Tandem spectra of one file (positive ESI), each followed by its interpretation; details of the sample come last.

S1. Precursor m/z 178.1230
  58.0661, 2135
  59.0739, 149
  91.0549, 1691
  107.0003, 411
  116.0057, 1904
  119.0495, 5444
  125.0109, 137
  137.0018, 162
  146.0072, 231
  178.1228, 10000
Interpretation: Likely formula C11H16NO ([M]+, ion C11H16NO+). (p = 0.78). Elutes at 2.4 min.
Annotated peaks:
178.1228 = C11H16NO+ (precursor)
119.0495 = C8H7O+ loss of C3H9N
91.0549 = C7H7+ loss of C4H9NO
58.0661 = C3H8N+
Chance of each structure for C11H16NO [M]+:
(2-formylphenyl)methyl-trimethylazanium, C[N+](C)(C)Cc1ccccc1C=O: 38%
(3-formylphenyl)methyl-trimethylazanium, C[N+](C)(C)Cc1cccc(C=O)c1: 16%
trimethyl(phenacyl)azanium, C[N+](C)(C)CC(=O)c1ccccc1: 14%
(4-formylphenyl)methyl-trimethylazanium, C[N+](C)(C)Cc1ccc(C=O)cc1: 6%
not listed: 26%

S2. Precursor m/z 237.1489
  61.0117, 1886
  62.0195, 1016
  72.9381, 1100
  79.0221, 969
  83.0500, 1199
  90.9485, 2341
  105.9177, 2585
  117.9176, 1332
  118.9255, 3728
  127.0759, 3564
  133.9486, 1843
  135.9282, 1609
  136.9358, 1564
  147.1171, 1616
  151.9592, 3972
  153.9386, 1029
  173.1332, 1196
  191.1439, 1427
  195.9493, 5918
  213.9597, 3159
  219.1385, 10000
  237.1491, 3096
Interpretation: The ion is C14H21O3+. Much of the strong signal is not assigned to this ion. Elutes at 2.4 min.

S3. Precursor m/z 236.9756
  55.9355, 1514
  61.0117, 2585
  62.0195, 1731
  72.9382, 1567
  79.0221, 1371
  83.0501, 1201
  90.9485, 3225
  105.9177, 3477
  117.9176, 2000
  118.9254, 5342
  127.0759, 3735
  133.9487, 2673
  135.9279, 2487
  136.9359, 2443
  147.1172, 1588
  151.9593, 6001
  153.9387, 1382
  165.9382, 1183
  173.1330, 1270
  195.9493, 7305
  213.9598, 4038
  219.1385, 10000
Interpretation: Likely inorganic or metal-containing ion. (p = 0.80). Elutes at 2.4 min.

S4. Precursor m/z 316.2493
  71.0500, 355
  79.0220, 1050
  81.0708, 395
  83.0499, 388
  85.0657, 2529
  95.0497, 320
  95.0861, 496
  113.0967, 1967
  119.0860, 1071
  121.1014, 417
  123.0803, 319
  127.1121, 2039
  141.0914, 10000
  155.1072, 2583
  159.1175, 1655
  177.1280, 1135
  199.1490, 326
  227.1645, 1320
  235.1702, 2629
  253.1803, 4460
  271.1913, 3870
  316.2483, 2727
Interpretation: Tentative composition C17H34NO4+. (p = 0.53). Elutes at 2.4 min.
Annotated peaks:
316.2483 = C17H34NO4+ (precursor)
271.1913 = C15H27O4+ loss of C2H7N
253.1803 = C15H25O3+ loss of C2H9NO
235.1702 = C15H23O2+ loss of C2H11NO2
227.1645 = C13H23O3+ loss of C4H11NO
159.1175 = C12H15+
155.1072 = C9H15O2+
141.0914 = C8H13O2+
127.1121 = C8H15O+
121.1014 = C9H13+
119.0860 = C9H11+
113.0967 = C7H13O+
95.0861 = C7H11+
85.0657 = C5H9O+

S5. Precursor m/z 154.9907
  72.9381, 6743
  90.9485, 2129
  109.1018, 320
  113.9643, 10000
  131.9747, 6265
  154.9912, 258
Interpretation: Likely inorganic or metal-containing ion. (p = 0.80). Elutes at 2.4 min.

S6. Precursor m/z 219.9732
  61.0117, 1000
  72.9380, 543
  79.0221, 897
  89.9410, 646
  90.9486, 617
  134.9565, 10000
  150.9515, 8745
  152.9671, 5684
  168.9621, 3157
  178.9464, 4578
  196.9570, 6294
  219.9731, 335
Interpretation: Likely inorganic or metal-containing ion. (p = 0.80). Elutes at 2.4 min.

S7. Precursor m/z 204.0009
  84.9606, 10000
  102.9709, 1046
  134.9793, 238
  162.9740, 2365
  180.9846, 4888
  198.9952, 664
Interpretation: Likely inorganic or metal-containing ion. (p = 0.80). Elutes at 2.4 min.

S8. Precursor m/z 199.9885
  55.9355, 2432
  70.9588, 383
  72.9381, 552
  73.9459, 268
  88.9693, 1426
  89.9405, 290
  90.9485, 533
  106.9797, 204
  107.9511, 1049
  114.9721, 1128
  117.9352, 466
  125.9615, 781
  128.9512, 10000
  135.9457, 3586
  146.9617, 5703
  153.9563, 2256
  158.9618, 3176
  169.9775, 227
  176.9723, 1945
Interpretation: Likely inorganic or metal-containing ion. (p = 0.80). Elutes at 2.4 min.

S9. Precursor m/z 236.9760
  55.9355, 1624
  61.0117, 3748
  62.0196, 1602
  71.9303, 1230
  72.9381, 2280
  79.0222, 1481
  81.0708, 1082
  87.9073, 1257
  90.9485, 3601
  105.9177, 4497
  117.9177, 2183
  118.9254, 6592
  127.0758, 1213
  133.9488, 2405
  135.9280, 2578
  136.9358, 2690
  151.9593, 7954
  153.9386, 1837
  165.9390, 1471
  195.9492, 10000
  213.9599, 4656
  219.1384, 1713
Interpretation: Likely inorganic or metal-containing ion. (p = 0.80). Elutes at 2.5 min.

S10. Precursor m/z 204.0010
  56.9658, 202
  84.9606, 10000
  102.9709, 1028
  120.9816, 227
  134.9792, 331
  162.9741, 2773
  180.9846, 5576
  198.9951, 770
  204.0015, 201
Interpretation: Likely inorganic or metal-containing ion. (p = 0.80). Elutes at 2.5 min.

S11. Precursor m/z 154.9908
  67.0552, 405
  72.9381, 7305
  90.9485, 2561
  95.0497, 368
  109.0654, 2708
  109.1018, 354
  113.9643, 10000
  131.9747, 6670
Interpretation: Likely inorganic or metal-containing ion. (p = 0.80). Elutes at 2.5 min.

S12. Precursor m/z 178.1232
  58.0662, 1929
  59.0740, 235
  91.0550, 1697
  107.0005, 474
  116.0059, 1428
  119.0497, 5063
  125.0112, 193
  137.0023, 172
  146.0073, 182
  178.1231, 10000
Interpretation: Likely formula C11H16NO ([M]+, ion C11H16NO+). (p = 0.78). Elutes at 2.5 min.
Annotated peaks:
178.1231 = C11H16NO+ (precursor)
119.0497 = C8H7O+ loss of C3H9N
91.0550 = C7H7+ loss of C4H9NO
58.0662 = C3H8N+
Chance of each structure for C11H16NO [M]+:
(2-formylphenyl)methyl-trimethylazanium, C[N+](C)(C)Cc1ccccc1C=O: 38%
(3-formylphenyl)methyl-trimethylazanium, C[N+](C)(C)Cc1cccc(C=O)c1: 16%
trimethyl(phenacyl)azanium, C[N+](C)(C)CC(=O)c1ccccc1: 14%
(4-formylphenyl)methyl-trimethylazanium, C[N+](C)(C)Cc1ccc(C=O)cc1: 6%
not listed: 26%

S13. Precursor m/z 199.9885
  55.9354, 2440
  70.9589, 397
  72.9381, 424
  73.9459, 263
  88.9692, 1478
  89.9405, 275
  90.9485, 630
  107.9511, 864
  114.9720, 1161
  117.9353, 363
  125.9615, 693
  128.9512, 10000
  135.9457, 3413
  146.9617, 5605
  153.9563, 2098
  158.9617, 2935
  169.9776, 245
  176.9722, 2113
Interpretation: Likely inorganic or metal-containing ion. (p = 0.80). Elutes at 2.5 min.

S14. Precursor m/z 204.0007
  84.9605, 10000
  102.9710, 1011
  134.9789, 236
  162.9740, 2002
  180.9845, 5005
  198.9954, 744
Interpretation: Likely inorganic or metal-containing ion. (p = 0.80). Elutes at 2.5 min.

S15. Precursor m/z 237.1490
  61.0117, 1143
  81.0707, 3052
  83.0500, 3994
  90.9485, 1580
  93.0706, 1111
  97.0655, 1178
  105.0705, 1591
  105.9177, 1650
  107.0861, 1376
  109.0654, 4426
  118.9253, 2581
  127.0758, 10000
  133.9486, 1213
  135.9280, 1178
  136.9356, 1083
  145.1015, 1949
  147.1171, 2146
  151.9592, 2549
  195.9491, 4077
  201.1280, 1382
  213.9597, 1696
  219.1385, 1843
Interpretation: Likely formula C14H20O3 ([M+H]+, ion C14H21O3+). (p = 0.70). Elutes at 2.5 min.
Annotated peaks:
219.1385 = C14H19O2+ loss of H2O
201.1280 = C14H17O+ loss of 2 H2O
147.1171 = C11H15+ loss of C3H6O3
145.1015 = C11H13+ loss of C3H8O3
127.0758 = C7H11O2+
109.0654 = C7H9O+
107.0861 = C8H11+
105.0705 = C8H9+
97.0655 = C6H9O+
93.0706 = C7H9+
83.0500 = C5H7O+
81.0707 = C6H9+

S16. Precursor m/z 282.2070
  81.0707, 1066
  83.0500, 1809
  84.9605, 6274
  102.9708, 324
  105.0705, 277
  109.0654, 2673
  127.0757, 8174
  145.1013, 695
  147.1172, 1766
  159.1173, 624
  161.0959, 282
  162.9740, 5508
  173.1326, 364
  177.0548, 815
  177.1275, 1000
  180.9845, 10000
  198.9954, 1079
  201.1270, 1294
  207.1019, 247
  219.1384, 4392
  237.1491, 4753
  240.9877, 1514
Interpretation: Mass differences fit C2H7N to 237.1491. Small ions: 147.1172 C11H15+, 83.0500 C5H7O+, 81.0707 C6H9+. Formula: undetermined. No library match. Elutes at 2.5 min.

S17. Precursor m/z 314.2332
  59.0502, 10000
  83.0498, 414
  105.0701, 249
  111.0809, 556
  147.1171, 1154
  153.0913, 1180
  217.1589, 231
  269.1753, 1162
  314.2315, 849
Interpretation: Tentative composition C17H32NO4+. (p = 0.59). Elutes at 2.5 min.
Annotated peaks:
314.2315 = C17H32NO4+ (precursor)
269.1753 = C15H25O4+ loss of C2H7N
153.0913 = C9H13O2+
147.1171 = C11H15+
111.0809 = C7H11O+
83.0498 = C5H7O+
59.0502 = C3H7O+

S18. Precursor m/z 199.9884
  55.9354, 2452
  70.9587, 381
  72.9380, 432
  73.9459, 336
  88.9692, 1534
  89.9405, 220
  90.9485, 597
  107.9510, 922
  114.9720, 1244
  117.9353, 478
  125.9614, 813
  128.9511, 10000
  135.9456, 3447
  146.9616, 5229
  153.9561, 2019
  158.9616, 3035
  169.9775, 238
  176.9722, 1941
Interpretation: Likely inorganic or metal-containing ion. (p = 0.80). Elutes at 2.5 min.

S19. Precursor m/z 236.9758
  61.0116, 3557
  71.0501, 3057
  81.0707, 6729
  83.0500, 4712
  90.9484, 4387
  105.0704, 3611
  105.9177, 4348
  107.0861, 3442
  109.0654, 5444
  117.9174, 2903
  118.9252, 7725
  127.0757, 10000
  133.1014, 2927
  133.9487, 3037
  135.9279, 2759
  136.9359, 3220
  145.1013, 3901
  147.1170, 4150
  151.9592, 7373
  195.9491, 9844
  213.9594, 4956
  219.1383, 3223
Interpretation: Formula: undetermined. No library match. Elutes at 2.6 min.

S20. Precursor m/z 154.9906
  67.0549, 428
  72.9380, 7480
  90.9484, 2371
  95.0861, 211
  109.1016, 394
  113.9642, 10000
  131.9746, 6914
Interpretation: Likely inorganic or metal-containing ion. (p = 0.80). Elutes at 2.6 min.

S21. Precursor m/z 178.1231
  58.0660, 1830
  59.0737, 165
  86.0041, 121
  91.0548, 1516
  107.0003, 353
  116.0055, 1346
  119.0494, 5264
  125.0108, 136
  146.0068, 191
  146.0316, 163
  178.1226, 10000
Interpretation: Likely formula C11H16NO ([M]+, ion C11H16NO+). (p = 0.78). Elutes at 2.6 min.
Annotated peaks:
178.1226 = C11H16NO+ (precursor)
119.0494 = C8H7O+ loss of C3H9N
91.0548 = C7H7+ loss of C4H9NO
58.0660 = C3H8N+
Chance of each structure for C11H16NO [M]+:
(2-formylphenyl)methyl-trimethylazanium, C[N+](C)(C)Cc1ccccc1C=O: 38%
(3-formylphenyl)methyl-trimethylazanium, C[N+](C)(C)Cc1cccc(C=O)c1: 16%
trimethyl(phenacyl)azanium, C[N+](C)(C)CC(=O)c1ccccc1: 14%
(4-formylphenyl)methyl-trimethylazanium, C[N+](C)(C)Cc1ccc(C=O)cc1: 6%
not listed: 26%

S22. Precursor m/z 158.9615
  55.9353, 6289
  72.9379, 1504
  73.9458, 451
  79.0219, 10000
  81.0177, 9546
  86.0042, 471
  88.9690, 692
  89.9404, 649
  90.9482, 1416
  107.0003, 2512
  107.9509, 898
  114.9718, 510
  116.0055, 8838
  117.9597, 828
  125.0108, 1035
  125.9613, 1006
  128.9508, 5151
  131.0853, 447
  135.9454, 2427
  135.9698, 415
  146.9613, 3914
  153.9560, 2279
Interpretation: Likely inorganic or metal-containing ion. (p = 0.80). Elutes at 2.6 min.

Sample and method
Species: Globba schomburgkii
Acquired on: Q Exactive
Study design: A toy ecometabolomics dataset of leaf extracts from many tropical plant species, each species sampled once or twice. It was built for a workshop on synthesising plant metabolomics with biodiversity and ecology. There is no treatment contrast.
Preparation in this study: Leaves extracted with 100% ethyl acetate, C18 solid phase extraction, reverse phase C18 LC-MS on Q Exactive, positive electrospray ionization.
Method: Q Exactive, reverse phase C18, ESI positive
Extract: ethyl acetate (100%)
Material: leaves
Project: sdiv ecometabolomics toydataset
Repository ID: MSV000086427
